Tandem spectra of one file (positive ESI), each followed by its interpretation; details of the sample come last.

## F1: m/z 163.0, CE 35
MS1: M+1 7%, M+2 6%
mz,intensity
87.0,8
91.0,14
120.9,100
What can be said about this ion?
Likely inorganic or metal-containing ion. This scan alone may not settle the call. It comes off at 29.8 min.

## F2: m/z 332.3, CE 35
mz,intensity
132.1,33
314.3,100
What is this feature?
Best ion formula, uncertain: C18H38NO4+. This scan alone may not settle the call. It comes off at 30.7 min.

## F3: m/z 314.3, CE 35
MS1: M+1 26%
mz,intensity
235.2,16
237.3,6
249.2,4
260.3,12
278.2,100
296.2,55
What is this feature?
Best ion formula, uncertain: C18H36NO3+. It comes off at 33.0 min.

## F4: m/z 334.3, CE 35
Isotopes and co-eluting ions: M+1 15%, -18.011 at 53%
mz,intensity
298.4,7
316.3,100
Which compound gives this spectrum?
Best ion formula, uncertain: C18H40NO4+. Another ion of the same compound would help confirm this. It comes off at 33.5 min.

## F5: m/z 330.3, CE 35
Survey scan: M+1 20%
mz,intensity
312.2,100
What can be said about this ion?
The ion is C18H36NO4+. This scan alone may not settle the call. It comes off at 33.6 min.

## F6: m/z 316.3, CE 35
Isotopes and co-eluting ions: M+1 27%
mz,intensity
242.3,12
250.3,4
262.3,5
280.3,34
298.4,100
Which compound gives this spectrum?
Best ion formula, uncertain: C18H38NO3+. It comes off at 33.6 min.

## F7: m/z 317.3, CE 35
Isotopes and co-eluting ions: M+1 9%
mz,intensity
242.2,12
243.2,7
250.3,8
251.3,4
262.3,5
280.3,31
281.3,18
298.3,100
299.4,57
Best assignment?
Best ion formula, uncertain: C18H38NO3+. The selected precursor is its M+1 isotope peak. It comes off at 33.6 min.

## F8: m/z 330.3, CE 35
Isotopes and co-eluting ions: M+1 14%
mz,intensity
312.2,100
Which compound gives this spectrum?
The ion is C18H36NO4+. This scan alone may not settle the call. It comes off at 33.7 min.

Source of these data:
Listed for the study as a whole: Allium tuberosum, Allium fistulosum x Allium tuberosum, Allium fistulosum, blank sample
Mass spectrometer: LTQ-FT (Thermo Fisher Scientific)
This injection: tissue: leaf; cultivar: Nakamidori; organism: Allium fistulosum x Allium tuberosum
Study: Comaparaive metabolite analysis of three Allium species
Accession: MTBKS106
